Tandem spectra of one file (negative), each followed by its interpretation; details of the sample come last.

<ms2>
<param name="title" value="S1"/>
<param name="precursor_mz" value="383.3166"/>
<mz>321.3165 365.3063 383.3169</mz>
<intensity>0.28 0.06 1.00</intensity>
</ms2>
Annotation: Likely formula C23H44O4 ([M-H]-, ion C23H43O4-). Likely class: Fatty Acyls.
Peak formulas, by exact mass: m/z 321.3165 C22H41O-; m/z 365.3063 C23H41O3-; m/z 383.3169 C23H43O4- (precursor)

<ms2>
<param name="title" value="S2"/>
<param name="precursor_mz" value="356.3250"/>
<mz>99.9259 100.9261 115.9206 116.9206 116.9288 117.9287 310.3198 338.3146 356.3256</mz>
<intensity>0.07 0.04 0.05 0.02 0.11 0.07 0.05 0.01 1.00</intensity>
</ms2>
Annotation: Ion formula probably C22H43O3-. What was isolated is the M+1 isotope of that ion.

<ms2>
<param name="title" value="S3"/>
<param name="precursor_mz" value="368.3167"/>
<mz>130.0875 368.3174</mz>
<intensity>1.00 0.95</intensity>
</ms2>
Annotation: [M-H]- of C22H43NO3; a weak lead is Leu-C16:0, CCCCCCCCCCCCCCCC(=O)NC(CC(C)C)C(=O)O or something close to it. Likely class: Carboxylic acids and derivatives.
Peak formulas, by exact mass: m/z 130.0875 C6H12NO2-; m/z 368.3174 C22H42NO3- (precursor)
Candidates for C22H43NO3 [M-H]-, with the chance of each: Leu-C16:0, CCCCCCCCCCCCCCCC(=O)NC(CC(C)C)C(=O)O (51%); N-Palmitoyl isoleucine, CCCCCCCCCCCCCCCC(=O)NC(C(=O)O)C(C)CC (14%); 6-(hexadecanoylamino)hexanoic acid, CCCCCCCCCCCCCCCC(=O)NCCCCCC(=O)O (9%); 2-(hexadecanoylamino)hexanoic acid, CCCCCCCCCCCCCCCC(=O)NC(CCCC)C(=O)O (4%); other (22%)

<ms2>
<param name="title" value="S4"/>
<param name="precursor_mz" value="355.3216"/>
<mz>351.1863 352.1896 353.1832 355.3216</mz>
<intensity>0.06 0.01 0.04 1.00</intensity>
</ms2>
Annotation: Composition C22H43O3-; not identified further. This scan alone may not settle the call.

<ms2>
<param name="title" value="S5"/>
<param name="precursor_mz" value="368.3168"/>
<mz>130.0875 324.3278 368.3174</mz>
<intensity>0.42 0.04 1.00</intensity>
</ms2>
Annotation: Likely formula C22H43NO3 ([M-H]-, ion C22H42NO3-). Likely class: Carboxylic acids and derivatives.
Peak formulas, by exact mass: m/z 130.0875 C6H12NO2-; m/z 324.3278 C21H42NO-; m/z 368.3174 C22H42NO3- (precursor)
Candidates for C22H43NO3 [M-H]-, with the chance of each: Leu-C16:0, CCCCCCCCCCCCCCCC(=O)NC(CC(C)C)C(=O)O (30%); N-Palmitoyl isoleucine, CCCCCCCCCCCCCCCC(=O)NC(C(=O)O)C(C)CC (13%); 6-(hexadecanoylamino)hexanoic acid, CCCCCCCCCCCCCCCC(=O)NCCCCCC(=O)O (4%); other (53%)

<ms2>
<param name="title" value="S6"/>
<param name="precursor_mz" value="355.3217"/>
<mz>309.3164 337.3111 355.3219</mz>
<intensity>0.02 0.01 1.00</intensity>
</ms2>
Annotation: Composition C22H43O3-; not identified further. Likely class: Fatty Acyls.
Peak formulas, by exact mass: m/z 309.3164 C21H41O-; m/z 337.3111 C22H41O2-; m/z 355.3219 C22H43O3- (precursor)

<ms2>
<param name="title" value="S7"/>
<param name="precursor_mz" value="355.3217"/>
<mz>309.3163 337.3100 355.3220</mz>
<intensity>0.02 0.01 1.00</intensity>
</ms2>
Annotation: Composition C22H43O3-; not identified further. Likely class: Fatty Acyls.
Peak formulas, by exact mass: m/z 309.3163 C21H41O-; m/z 355.3220 C22H43O3- (precursor)

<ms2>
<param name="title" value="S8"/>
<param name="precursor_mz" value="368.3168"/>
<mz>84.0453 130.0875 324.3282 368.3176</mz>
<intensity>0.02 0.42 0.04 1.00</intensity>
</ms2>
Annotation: [M-H]- of C22H43NO3; a weak lead is Leu-C16:0, CCCCCCCCCCCCCCCC(=O)NC(CC(C)C)C(=O)O or something close to it. Likely class: Carboxylic acids and derivatives.
Peak formulas, by exact mass: m/z 130.0875 C6H12NO2-; m/z 324.3282 C21H42NO-; m/z 368.3176 C22H42NO3- (precursor)
Candidates for C22H43NO3 [M-H]-, with the chance of each: Leu-C16:0, CCCCCCCCCCCCCCCC(=O)NC(CC(C)C)C(=O)O (51%); N-Palmitoyl isoleucine, CCCCCCCCCCCCCCCC(=O)NC(C(=O)O)C(C)CC (14%); 6-(hexadecanoylamino)hexanoic acid, CCCCCCCCCCCCCCCC(=O)NCCCCCC(=O)O (9%); 2-(hexadecanoylamino)hexanoic acid, CCCCCCCCCCCCCCCC(=O)NC(CCCC)C(=O)O (4%); other (22%)

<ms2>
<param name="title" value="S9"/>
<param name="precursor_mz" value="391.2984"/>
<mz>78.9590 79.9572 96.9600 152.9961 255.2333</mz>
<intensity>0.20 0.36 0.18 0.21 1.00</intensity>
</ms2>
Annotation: Likely formula C22H44O3 ([M+Cl]-, ion C22H44ClO3-). Likely class: Fatty Acyls. This ion alone may not settle the call.
Peak formulas, by exact mass: m/z 78.9590 CClO2-; m/z 255.2333 C16H31O2-

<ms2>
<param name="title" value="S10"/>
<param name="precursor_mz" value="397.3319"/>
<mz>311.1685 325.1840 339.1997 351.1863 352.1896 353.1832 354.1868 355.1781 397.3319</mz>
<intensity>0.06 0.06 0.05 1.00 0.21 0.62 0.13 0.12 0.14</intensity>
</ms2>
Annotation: Composition C24H45O4-; not identified further. This scan alone may not settle the call. Some main peaks are unassigned, so the spectrum may be mixed.

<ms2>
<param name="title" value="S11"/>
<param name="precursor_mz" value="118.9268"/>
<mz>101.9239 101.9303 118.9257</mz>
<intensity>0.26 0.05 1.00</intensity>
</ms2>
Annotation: Likely inorganic or metal-containing ion. This scan alone may not settle the call.

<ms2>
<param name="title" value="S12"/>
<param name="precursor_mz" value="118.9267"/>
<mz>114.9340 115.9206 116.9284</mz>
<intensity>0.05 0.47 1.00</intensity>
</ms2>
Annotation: Likely inorganic or metal-containing ion.

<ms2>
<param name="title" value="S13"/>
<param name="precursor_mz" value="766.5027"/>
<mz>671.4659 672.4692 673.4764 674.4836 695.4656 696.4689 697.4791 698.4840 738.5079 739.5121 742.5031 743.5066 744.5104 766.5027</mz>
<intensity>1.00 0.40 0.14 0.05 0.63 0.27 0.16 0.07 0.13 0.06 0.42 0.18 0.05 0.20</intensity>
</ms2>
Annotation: Likely formula C42H74NO9P ([M-H]-, ion C42H73NO9P-). This scan alone may not settle the call.
Peak formulas, by exact mass: m/z 671.4659 C37H68O8P-; m/z 695.4656 C39H68O8P-; m/z 738.5079 C41H73NO8P-; m/z 766.5027 C42H73NO9P- (precursor)
Candidates for C42H74NO9P [M-H]-, with the chance of each: CCCCCC=CCC=CCCCCCCCC(=O)OCC(COP(=O)(O)OCCNC=O)OC(=O)CCCCCCCC=CCC=CCCCCC (in silico) (11%); other (89%)

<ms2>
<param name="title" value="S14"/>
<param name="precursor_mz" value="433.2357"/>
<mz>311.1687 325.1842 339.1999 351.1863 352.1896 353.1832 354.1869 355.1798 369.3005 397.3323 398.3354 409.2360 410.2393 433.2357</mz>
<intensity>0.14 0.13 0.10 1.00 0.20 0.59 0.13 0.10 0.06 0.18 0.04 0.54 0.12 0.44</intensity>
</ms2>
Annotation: Composition C21H38O7P-; not identified further. This scan alone may not settle the call. Some main peaks are unassigned, so the spectrum may be mixed.

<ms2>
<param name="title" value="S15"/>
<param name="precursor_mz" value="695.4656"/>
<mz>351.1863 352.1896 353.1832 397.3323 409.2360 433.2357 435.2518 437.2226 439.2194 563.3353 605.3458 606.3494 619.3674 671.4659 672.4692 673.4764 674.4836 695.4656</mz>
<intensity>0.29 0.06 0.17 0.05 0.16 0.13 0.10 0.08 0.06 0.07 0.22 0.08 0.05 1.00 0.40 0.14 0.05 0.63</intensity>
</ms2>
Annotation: Composition C39H68O8P-; not identified further. This scan alone may not settle the call.

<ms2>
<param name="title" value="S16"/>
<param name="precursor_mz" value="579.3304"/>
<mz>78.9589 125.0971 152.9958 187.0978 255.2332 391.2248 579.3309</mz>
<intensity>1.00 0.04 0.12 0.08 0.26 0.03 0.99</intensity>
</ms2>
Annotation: Probably PA 25:1;O2, C28H53O10P, as [M-H]-.
Peak formulas, by exact mass: m/z 78.9589 O3P-; m/z 152.9958 C3H6O5P-; m/z 187.0978 C9H15O4-; m/z 255.2332 C16H31O2-; m/z 579.3309 C28H52O10P- (precursor)

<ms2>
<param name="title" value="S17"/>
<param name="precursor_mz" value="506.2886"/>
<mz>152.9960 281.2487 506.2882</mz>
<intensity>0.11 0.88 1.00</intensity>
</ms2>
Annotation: Likely formula C24H46NO8P ([M-H]-, ion C24H45NO8P-). Likely class: Glycerophospholipids.
Peak formulas, by exact mass: m/z 152.9960 C3H6O5P-; m/z 281.2487 C18H33O2-; m/z 506.2882 C24H45NO8P- (precursor)
Candidates for C24H46NO8P [M-H]-, with the chance of each: CCCCCCCCC=CCCCCCCCC(=O)OCC(O)COP(=O)(O)OCCNC=O (in silico) (13%); CCCCCCCCC=CCCCCCCCC(=O)OCC(C)OP(=O)(O)OCC(N)C(=O)O (6%); other (81%)

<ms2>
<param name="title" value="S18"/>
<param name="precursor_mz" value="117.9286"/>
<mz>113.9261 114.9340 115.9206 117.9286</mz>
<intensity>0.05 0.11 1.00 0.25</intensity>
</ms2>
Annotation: Likely inorganic or metal-containing ion.

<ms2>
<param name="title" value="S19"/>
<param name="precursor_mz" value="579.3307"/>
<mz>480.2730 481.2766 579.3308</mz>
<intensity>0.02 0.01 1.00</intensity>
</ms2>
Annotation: Composition C28H52O10P-; not identified further. This scan alone may not settle the call.

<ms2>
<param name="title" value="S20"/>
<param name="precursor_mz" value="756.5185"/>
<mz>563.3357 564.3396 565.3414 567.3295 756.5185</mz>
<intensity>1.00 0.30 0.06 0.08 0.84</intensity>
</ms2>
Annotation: Ion formula probably C41H75NO9P-. This ion alone may not settle the call.
Peak formulas, by exact mass: m/z 563.3357 C28H52O9P-; m/z 756.5185 C41H75NO9P- (precursor)

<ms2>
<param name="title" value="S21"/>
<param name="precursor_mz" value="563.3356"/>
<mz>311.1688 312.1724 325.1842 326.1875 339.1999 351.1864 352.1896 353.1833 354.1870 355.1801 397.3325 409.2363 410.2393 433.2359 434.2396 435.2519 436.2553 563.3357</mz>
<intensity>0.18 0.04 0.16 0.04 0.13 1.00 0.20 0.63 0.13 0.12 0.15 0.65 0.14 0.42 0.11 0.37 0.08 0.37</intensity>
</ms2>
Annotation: Composition C28H52O9P-; not identified further. This scan alone may not settle the call.

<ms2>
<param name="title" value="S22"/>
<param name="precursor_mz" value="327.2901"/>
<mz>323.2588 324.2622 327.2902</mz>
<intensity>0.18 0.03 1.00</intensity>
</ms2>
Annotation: Ion formula probably C20H39O3-.

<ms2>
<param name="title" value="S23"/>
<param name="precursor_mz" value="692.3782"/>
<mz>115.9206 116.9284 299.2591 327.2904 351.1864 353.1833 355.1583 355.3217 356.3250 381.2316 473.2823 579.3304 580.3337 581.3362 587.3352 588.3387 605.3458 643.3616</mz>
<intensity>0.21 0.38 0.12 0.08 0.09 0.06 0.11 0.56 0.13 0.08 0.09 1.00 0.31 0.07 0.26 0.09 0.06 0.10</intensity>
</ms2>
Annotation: Probably PS 27:2;O2, C33H60NO12P, as [M-H]-.
Peak formulas, by exact mass: m/z 299.2591 C18H35O3-; m/z 327.2904 C20H39O3-; m/z 355.1583 C24H21NO2-•; m/z 355.3217 C22H43O3-; m/z 579.3304 C28H52O10P-; m/z 587.3352 C30H52O9P-; m/z 605.3458 C30H54O10P-

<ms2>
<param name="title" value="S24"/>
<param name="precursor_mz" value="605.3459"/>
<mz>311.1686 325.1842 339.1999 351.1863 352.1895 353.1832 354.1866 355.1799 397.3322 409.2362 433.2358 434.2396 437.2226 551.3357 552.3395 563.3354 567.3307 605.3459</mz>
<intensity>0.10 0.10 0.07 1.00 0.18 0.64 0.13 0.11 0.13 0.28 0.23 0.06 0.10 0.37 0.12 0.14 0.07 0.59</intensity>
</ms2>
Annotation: Composition C30H54O10P-; not identified further. This scan alone may not settle the call.

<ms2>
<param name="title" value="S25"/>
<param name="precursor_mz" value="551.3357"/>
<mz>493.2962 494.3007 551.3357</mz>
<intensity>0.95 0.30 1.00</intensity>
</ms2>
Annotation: Composition C27H52O9P-; not identified further. This scan alone may not settle the call.
